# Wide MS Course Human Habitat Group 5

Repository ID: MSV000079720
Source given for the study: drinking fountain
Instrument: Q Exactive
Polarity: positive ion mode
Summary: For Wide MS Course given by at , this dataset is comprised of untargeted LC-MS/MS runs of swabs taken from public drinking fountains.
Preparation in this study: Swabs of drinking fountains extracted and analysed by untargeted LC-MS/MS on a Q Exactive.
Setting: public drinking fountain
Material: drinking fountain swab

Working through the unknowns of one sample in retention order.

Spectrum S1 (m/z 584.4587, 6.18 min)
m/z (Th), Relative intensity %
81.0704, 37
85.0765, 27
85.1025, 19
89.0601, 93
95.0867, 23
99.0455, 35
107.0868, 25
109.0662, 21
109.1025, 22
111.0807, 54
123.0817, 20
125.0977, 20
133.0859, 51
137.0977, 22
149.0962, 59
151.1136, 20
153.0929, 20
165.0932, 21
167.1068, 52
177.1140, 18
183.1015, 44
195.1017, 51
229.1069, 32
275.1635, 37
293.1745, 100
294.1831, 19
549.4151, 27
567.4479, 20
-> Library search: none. No formula scored well. Low-mass fragments fit 149.0962 C10H13O+, 133.0859 C6H13O3+, 111.0807 C7H11O+, 89.0601 C4H9O2+, 85.0765 C4H9N2+, 81.0704 C6H9+.

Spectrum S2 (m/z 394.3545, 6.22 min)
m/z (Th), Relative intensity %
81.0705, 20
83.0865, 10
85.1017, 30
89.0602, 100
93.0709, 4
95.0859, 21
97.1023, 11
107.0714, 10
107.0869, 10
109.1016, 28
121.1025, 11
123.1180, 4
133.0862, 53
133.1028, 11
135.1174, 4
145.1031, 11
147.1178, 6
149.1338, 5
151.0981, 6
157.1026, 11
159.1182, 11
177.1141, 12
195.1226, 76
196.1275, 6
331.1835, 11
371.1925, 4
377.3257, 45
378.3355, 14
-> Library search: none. No formula scored well. Low-mass fragments fit 151.0981 C7H11N4+, 133.0862 C6H13O3+, 109.1016 C8H13+, 95.0859 C7H11+, 89.0602 C4H9O2+, 85.1017 C6H13+, 81.0705 C6H9+.

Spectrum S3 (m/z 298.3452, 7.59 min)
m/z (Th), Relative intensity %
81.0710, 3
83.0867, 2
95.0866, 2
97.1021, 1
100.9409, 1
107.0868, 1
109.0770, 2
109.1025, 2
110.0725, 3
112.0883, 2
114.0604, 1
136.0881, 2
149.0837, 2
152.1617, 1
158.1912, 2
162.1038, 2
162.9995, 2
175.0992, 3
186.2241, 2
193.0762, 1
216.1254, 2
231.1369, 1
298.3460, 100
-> Ion formula probably C20H44N+. This scan alone may not settle the call.

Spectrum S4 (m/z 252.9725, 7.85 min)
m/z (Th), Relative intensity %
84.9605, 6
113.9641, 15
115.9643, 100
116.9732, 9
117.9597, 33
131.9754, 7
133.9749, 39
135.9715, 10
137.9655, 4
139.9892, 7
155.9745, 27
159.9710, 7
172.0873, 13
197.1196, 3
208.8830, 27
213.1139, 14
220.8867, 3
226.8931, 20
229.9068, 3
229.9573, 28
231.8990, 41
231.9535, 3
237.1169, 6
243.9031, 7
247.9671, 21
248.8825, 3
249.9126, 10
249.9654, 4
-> Reads as inorganic or metal-containing ion.

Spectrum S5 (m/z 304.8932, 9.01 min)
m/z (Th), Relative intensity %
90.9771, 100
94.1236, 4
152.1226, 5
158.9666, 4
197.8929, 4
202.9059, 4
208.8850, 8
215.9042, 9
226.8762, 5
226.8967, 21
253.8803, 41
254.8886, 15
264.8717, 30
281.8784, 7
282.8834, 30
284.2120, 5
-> Reads as inorganic or metal-containing ion.
